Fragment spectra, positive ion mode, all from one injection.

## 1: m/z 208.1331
149.0599 100 C9H9O2+ loss of C3H9N
208.1331 76 C12H18NO2+ (precursor)
84.9597 12
184.9690 8
150.0629 8
107.0492 6 C7H7O+ loss of C5H11NO
183.1874 6
104.0321 5
ID: Likely Benzoylcholine, C[N+](C)(C)CCOC(=O)c1ccccc1 (C12H18NO2, [M]+). Likely class: Benzene and substituted derivatives. Confidence 0.82. Eluted at 0.3 min.
Structure candidates for C12H18NO2 [M]+, most likely first: Benzoylcholine, C[N+](C)(C)CCOC(=O)c1ccccc1 82% | other 18%

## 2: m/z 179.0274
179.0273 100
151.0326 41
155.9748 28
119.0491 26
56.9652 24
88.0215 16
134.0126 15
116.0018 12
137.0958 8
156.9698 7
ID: Mass differences fit CO to 151.0326. Formula: undetermined. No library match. Eluted at 3.8 min.

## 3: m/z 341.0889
177.0481 100 C9H9N2S+ loss of C8H8N2S
341.0886 34 C17H17N4S2+ (precursor)
133.0759 17 C8H9N2+
324.1349 5
165.0493 5
80.9481 4
59.8975 3
ID: Ion C17H17N4S2+, likely [M+H]+ of C17H16N4S2; structure open. Likely class: Benzimidazoles. Confidence 0.86. Eluted at 3.9 min.
Structure candidates for C17H16N4S2 [M+H]+, most likely first: Cc1ccc2nc(SCSc3nc4ccc(C)cc4[nH]3)[nH]c2c1 (in silico) 14% | Cn1c(SCSc2nc3ccccc3n2C)nc2ccccc21 8% | other 78%

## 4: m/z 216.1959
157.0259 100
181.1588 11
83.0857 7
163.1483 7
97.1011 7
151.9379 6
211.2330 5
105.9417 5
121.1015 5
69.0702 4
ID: Composition C12H26NO2+; not identified further. A better scan would help confirm this. Some main peaks are unassigned, so the spectrum may be mixed. Eluted at 4.0 min.

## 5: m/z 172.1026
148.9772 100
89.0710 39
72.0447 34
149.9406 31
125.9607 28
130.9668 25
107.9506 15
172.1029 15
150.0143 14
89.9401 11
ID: Formula: undetermined. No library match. Eluted at 1.6 min.

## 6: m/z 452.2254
298.2006 100 C16H28NO4+ loss of C5H7NaO4
84.0809 56 C5H10N+
166.1590 38 C11H20N+
452.2278 23 C21H35NNaO8+ (precursor)
123.1167 17 C9H15+
299.2031 9
277.0644 5
82.0021 4
77.9743 4
69.0221 4
ID: [M+Na]+ of C21H35NO8; best candidate, uncertain: COC(=O)CCC(=O)OCCN1C(C)(C)CC(OC(=O)CCC(=O)OC)CC1(C)C. Confidence 0.52. Eluted at 3.1 min.
Structure candidates for C21H35NO8 [M+Na]+, most likely first: COC(=O)CCC(=O)OCCN1C(C)(C)CC(OC(=O)CCC(=O)OC)CC1(C)C 52% | other 48%

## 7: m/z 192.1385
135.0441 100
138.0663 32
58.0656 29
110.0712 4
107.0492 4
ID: Best ion formula, uncertain: C12H18NO+. This spectrum alone may not be enough to confirm it. Some main peaks are unassigned, so the spectrum may be mixed. Eluted at 2.9 min.

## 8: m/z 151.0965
89.0597 100 C4H9O2+ loss of C2H6O2
128.0192 8
59.0735 5
95.0857 5
107.0704 5 C4H11O3+ loss of C2H4O
88.0233 4
66.9437 3
ID: Likely Triethylene glycol, OCCOCCOCCO (C6H14O4, [M+H]+). Likely class: Organooxygen compounds. Confidence 0.80. Eluted at 3.3 min.
Structure candidates for C6H14O4 [M+H]+, most likely first: Triethylene glycol, OCCOCCOCCO 80% | other 20%

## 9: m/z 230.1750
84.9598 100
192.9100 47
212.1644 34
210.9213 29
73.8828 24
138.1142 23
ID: Best ion formula, uncertain: C12H24NO3+. Eluted at 4.0 min.

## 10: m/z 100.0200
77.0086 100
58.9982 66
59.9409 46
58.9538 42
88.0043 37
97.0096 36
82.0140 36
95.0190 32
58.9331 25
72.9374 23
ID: Formula: undetermined. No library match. Eluted at 0.3 min.

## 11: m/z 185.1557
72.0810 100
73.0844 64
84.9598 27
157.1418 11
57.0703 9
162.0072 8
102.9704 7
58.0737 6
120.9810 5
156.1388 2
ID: By mass alone: 57.0703 C4H9+. Formula: undetermined. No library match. Eluted at 3.4 min.

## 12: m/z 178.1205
178.1226 100 C11H16NO+ (precursor)
119.0492 55 C8H7O+ loss of C3H9N
155.9751 24
88.0216 22
58.0656 21 C3H8N+ loss of C8H8O
91.0542 16 C7H7+ loss of C4H9NO
172.9530 6
148.9744 4
84.9375 4
87.0119 3
ID: Ion C11H16NO+, likely [M+H]+ of C11H15NO; structure open. Confidence 0.88. Eluted at 3.4 min.

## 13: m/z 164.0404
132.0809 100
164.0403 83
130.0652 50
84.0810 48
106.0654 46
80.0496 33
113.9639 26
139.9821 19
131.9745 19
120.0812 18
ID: Formula: undetermined. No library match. Eluted at 2.9 min.

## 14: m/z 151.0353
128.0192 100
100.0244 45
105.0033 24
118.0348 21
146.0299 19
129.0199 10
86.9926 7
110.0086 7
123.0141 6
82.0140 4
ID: Likely magnesium adduct ion: MgC5H7N2O2+. Confidence 0.79. Eluted at 0.3 min.

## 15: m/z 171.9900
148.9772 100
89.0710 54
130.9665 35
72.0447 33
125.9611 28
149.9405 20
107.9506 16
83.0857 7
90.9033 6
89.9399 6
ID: Likely inorganic or metal-containing ion. Confidence 0.80. Eluted at 1.8 min.

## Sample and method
Instrument: Q Exactive
Preparation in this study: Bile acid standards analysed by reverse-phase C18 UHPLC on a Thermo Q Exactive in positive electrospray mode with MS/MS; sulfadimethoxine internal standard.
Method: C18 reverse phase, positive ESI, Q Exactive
Run type: standard
Study: ONR Primary Bile acids
